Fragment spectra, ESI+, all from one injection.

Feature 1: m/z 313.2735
81.071	16
83.086	13	C6H11+
85.102	23	C6H13+
89.061	2
95.086	29	C7H11+
97.066	2
97.103	8
103.077	3	C5H11O2+
109.102	15	C8H13+
111.118	2
117.092	3	C6H13O2+
123.118	8
146.958	2
239.239	4
257.251	10
279.234	2
297.282	3
313.274	100	precursor
Result: Tentatively the lipid MG 16:0 (C19H38O4, [M+H-H2O]+). This scan alone may not settle the call. Confidence 0.67. RT 6.8 min.

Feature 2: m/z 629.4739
81.071	3
83.087	1
93.071	1
95.087	4
97.102	1
107.087	1
109.102	1	C8H13+
313.273	3	C19H37O3+
317.208	30	C18H30NaO3+
318.211	6
319.227	2
335.263	3
373.235	14	C21H34NaO4+
374.238	4
375.254	3	C23H35O4+
629.475	100	precursor
Result: Tentative composition C37H66NaO6+. RT 6.8 min.

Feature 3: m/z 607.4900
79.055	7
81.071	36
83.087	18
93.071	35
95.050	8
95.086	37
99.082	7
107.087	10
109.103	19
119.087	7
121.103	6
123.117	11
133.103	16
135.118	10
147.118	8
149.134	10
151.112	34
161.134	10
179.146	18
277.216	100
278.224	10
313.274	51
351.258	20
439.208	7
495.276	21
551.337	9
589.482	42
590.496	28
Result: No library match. No confident formula. Neutral losses: H2O to 589.482. Small ions: 123.117 C9H15+, 95.086 C7H11+, 95.050 C6H7O+, 93.071 C7H9+. RT 6.9 min.

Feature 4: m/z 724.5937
81.071	7	C6H9+
93.070	5	C7H9+
94.066	6	C6H8N+
95.086	9	C7H11+
102.069	4
105.071	4
107.086	5	C8H11+
109.103	4
119.086	5	C9H11+
121.102	6	C9H13+
144.102	7	C7H14NO2+
168.109	4
236.149	38	C10H22NO5+
237.157	4
245.227	7	C18H29+
250.253	7	C17H32N+
262.226	5
262.253	100	C18H32N+
263.257	24
280.264	6	C18H34NO+
442.362	4
460.363	13
474.382	6
544.510	17	C36H66NO2+
545.513	8
546.522	5
597.487	6
659.539	5
Result: Tentative composition C43H82NO5S+. This scan alone may not settle the call. Confidence 0.72. RT 6.8 min.

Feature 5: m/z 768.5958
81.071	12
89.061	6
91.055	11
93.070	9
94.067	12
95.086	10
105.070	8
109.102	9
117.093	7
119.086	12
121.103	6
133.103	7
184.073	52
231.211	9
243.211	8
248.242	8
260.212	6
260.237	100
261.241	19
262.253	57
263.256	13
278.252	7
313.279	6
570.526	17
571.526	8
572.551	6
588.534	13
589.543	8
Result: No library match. No confident formula. Neutral losses: C6H12O6 to 588.534. Small ions: 119.086 C9H11+, 109.102 C8H13+, 105.070 C8H9+, 95.086 C7H11+, 93.070 C7H9+, 91.055 C7H7+, 81.071 C6H9+. RT 6.9 min.

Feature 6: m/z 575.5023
79.056	11
81.071	69	C6H9+
83.086	26	C6H11+
85.102	16	C6H13+
91.056	8
93.071	14
95.086	84	C7H11+
96.090	3
97.102	16	C7H13+
105.071	5	C8H9+
107.087	12
109.101	40	C8H13+
119.087	9
121.103	12
123.117	24	C9H15+
133.103	8
135.118	9
137.134	9
147.118	3
149.134	4	C11H17+
161.134	3
175.150	4
239.240	8
245.229	5
263.241	12
313.278	4
447.353	5
575.507	100	precursor
Result: Tentative composition C37H67O4+. The call may need more than this one scan. Confidence 0.53. RT 6.8 min.

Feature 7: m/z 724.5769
81.071	7	C6H9+
93.071	4
94.066	5	C6H8N+
95.086	7	C7H11+
107.086	4
109.102	4
119.086	3
121.101	5	C9H13+
133.101	4	C10H13+
135.117	3
144.102	4	C7H14NO2+
236.149	21	C10H22NO5+
245.227	4	C18H29+
250.253	6	C17H32N+
262.253	100	C18H32N+
263.257	20
280.263	6	C18H34NO+
460.364	7	C25H50NO6+
544.508	16
545.513	7
546.522	6
562.518	3
597.490	4	C39H65O4+
Result: Tentatively the lipid HexCer 36:3;O2 (C42H77NO8, [M+H]+). Confidence 0.70. RT 6.8 min.

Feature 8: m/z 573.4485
79.055	1	C6H7+
81.070	10	C6H9+
83.087	5
85.103	4
89.061	1
93.071	2	C7H9+
95.086	15	C7H11+
97.102	3	C7H13+
107.087	2	C8H11+
109.102	7	C8H13+
111.118	1
121.103	3
123.118	4
133.103	1
135.118	1	C10H15+
137.134	1	C10H17+
147.119	1
151.150	1
177.166	1
239.242	1
263.241	3
313.279	1
317.208	14	C18H30NaO3+
318.217	4
441.354	1	C24H50NaO5+
447.354	1
493.487	1
573.448	100	precursor
Result: Tentative composition C34H62NaO5+. RT 6.9 min.

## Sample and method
Sample origin: Zea mays
Instrument: Q-Exactive
Health: healthy
Method: Q-Exactive LC-MS/MS
Study: 3D-Maize I
Repository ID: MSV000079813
